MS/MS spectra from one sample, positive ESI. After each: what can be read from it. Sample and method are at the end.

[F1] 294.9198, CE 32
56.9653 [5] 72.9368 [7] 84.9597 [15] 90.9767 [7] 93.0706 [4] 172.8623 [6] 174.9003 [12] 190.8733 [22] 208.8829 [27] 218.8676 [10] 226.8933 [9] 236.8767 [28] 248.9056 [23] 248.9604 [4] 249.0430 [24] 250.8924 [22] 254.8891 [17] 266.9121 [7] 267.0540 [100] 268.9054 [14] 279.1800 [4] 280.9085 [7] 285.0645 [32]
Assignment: Likely inorganic or metal-containing ion. Confidence 0.80. The spectrum may be mixed. RT = 9.7 min

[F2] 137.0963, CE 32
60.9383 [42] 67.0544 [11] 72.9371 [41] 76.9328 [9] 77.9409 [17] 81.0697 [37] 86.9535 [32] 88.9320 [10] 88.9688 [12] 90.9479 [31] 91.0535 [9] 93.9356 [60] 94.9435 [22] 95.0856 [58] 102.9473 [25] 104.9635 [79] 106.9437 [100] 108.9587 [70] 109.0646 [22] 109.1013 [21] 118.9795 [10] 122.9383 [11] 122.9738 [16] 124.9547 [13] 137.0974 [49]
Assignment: Tentative composition C9H13O+. Some main peaks are unassigned, so the spectrum may be mixed. The spectrum may be mixed. RT = 9.7 min

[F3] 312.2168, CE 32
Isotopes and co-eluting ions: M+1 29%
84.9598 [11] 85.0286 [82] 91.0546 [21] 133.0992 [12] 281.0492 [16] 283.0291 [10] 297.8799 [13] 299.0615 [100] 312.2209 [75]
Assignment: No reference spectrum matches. Formula: undetermined. By mass alone: 91.0546 C7H7+, 85.0286 C4H5O2+. Possible markers: 91.0546 (benzyl or tropylium). RT = 9.7 min

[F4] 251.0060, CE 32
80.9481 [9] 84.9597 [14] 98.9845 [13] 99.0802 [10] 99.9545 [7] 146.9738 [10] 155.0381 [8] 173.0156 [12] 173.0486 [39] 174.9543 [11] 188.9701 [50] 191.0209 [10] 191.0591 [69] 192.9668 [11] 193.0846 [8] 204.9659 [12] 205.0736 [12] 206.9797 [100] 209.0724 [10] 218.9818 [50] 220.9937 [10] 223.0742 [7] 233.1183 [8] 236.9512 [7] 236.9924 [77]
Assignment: Likely inorganic or metal-containing ion. Confidence 0.80. The spectrum may be mixed. RT = 9.7 min

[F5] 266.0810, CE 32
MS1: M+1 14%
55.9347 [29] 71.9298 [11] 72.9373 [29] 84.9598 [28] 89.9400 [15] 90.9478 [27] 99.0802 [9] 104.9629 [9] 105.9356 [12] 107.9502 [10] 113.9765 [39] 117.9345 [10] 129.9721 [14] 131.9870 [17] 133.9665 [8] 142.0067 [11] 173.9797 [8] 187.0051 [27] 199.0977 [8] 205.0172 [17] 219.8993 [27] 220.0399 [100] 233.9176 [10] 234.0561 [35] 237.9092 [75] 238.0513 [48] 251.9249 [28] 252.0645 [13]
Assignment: Reads as iron adduct ion (FeC9H22O5+). Confidence 0.91. RT = 9.7 min

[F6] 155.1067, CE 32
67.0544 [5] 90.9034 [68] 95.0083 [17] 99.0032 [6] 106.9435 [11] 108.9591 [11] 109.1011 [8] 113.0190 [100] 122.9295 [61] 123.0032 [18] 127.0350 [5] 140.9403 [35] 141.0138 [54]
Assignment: Composition C9H15O2+; not identified further. May be an in-source fragment. Some main peaks are unassigned, so the spectrum may be mixed. The spectrum may be mixed. RT = 9.7 min

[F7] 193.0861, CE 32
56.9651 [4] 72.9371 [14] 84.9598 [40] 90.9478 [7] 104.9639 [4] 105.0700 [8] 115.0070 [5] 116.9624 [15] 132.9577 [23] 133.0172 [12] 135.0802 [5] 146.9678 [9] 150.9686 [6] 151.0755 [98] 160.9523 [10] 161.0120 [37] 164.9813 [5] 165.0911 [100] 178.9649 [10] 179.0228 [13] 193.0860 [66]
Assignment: [M+H-H2O]+ of C11H14O4; best candidate, uncertain: 3-(3,5-dimethoxyphenyl)propanoic acid, COc1cc(CCC(=O)O)cc(OC)c1. Confidence 0.67. The spectrum may be mixed. RT = 9.7 min.
Peaks:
  193.0860 C11H13O3+ (precursor)
  165.0911 C10H13O2+ (loss of CO)
  151.0755 C9H11O2+ (loss of C2H2O)
  135.0802 C9H11O+ (loss of C2H2O2)
  105.0700 C8H9+ (loss of C3H4O3)
Ranked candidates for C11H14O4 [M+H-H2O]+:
  3-(3,5-dimethoxyphenyl)propanoic acid, COc1cc(CCC(=O)O)cc(OC)c1 0.67
  not listed 0.33

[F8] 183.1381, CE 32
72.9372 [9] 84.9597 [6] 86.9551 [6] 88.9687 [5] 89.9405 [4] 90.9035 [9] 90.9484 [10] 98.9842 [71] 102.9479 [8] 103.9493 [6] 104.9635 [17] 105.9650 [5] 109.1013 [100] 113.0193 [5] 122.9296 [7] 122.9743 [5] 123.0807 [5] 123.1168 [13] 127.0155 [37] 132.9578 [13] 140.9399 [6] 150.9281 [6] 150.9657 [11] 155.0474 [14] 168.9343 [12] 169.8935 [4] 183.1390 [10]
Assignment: Tentative composition C11H19O2+. The call may need more than this one scan. Some main peaks are unassigned, so the spectrum may be mixed. The spectrum may be mixed. RT = 9.7 min

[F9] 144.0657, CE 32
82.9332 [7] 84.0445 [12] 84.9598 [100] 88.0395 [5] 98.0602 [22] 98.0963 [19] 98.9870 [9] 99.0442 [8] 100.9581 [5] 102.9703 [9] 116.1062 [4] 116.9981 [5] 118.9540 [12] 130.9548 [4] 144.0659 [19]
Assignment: Tentative composition C6H10NO3+. The call may need more than this one scan. Some main peaks are unassigned, so the spectrum may be mixed. The spectrum may be mixed. RT = 9.7 min

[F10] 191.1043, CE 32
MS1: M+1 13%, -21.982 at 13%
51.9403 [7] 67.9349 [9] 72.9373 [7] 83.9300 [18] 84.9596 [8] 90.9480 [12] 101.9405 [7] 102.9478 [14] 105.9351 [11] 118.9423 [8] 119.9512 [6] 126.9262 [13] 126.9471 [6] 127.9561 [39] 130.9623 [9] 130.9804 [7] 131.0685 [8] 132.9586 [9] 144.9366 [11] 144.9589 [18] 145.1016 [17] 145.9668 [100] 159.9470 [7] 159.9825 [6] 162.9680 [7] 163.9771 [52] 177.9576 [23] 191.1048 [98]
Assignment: Likely inorganic or metal-containing ion. Confidence 0.80. RT = 9.7 min

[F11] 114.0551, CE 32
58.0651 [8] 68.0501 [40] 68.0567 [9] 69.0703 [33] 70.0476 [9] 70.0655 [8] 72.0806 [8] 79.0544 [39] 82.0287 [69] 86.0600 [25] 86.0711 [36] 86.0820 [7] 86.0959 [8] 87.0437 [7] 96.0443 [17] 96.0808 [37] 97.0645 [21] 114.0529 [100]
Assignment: Likely formula C5H7NO2 ([M+H]+, ion C5H8NO2+). The spectrum may be mixed. RT = 9.7 min

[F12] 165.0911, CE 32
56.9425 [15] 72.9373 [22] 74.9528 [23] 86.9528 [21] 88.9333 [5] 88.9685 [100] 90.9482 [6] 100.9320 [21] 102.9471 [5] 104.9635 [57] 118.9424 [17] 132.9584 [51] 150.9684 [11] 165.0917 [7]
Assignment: Composition C10H13O2+; not identified further. May be an in-source fragment. Some main peaks are unassigned, so the spectrum may be mixed. The spectrum may be mixed. RT = 9.7 min

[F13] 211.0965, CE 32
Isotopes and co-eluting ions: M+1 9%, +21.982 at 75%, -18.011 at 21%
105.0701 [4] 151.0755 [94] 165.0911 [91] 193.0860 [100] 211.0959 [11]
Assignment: [M+H]+ of C11H14O4; a weak lead is 3-(3,5-dimethoxyphenyl)propanoic acid, COc1cc(CCC(=O)O)cc(OC)c1 or something close to it. Class: Phenylpropanoic acids. Confidence 0.51. RT = 9.7 min.
Peaks:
  211.0959 C11H15O4+ (precursor)
  193.0860 C11H13O3+ (loss of H2O)
  165.0911 C10H13O2+ (loss of CH2O2)
  151.0755 C9H11O2+ (loss of C2H4O2)
  105.0701 C8H9+
Ranked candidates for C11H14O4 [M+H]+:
  3-(3,5-dimethoxyphenyl)propanoic acid, COc1cc(CCC(=O)O)cc(OC)c1 0.38
  not listed 0.62

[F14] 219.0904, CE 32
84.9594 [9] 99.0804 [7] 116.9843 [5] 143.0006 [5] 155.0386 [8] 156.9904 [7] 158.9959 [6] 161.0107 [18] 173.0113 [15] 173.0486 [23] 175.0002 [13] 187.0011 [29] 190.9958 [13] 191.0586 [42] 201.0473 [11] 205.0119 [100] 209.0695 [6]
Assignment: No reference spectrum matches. Formula: undetermined. Neutral losses: C2H4 to 191.0586. By mass alone: 99.0804 C6H11O+. The spectrum may be mixed. RT = 9.7 min

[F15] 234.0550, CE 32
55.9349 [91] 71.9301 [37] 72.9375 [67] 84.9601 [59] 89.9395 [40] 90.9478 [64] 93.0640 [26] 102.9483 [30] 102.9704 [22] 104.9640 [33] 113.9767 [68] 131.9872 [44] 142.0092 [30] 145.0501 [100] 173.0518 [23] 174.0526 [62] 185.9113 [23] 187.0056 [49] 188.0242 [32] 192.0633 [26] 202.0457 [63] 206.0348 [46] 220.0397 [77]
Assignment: Reads as iron adduct ion (FeC8H18O4+). Confidence 0.88. The spectrum may be mixed. RT = 9.7 min

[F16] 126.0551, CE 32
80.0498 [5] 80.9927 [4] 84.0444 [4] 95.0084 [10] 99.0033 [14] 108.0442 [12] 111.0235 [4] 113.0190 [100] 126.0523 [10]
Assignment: Tentative composition C6H8NO2+. Some main peaks are unassigned, so the spectrum may be mixed. The spectrum may be mixed. RT = 9.7 min

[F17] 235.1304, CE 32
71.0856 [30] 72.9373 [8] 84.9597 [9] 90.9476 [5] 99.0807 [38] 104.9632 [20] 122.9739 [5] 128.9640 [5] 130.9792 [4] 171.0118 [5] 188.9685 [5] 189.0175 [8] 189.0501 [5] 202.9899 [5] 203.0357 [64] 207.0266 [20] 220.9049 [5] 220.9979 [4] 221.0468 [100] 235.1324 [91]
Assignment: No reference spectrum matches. Formula: undetermined. By mass alone: 99.0807 C6H11O+, 71.0856 C5H11+. The spectrum may be mixed. RT = 9.7 min

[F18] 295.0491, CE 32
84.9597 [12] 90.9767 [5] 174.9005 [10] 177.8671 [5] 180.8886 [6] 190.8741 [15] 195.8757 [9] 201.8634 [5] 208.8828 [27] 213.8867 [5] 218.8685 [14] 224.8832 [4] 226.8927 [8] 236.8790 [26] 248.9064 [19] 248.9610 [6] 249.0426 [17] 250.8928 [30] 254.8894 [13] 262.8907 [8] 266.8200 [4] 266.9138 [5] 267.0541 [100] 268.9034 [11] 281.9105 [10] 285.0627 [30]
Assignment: Likely inorganic or metal-containing ion. Confidence 0.80. The spectrum may be mixed. RT = 9.7 min

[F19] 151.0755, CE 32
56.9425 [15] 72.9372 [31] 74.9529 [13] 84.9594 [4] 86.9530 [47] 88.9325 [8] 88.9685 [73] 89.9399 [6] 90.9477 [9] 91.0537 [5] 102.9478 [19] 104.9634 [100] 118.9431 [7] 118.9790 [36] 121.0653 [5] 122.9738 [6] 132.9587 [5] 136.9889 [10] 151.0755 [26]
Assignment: Composition C9H11O2+; not identified further. May be an in-source fragment. Some main peaks are unassigned, so the spectrum may be mixed. The spectrum may be mixed. RT = 9.7 min

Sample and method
Species: Homo sapiens
MS platform: Thermo Q Exactive HF-X Orbitrap
Preparation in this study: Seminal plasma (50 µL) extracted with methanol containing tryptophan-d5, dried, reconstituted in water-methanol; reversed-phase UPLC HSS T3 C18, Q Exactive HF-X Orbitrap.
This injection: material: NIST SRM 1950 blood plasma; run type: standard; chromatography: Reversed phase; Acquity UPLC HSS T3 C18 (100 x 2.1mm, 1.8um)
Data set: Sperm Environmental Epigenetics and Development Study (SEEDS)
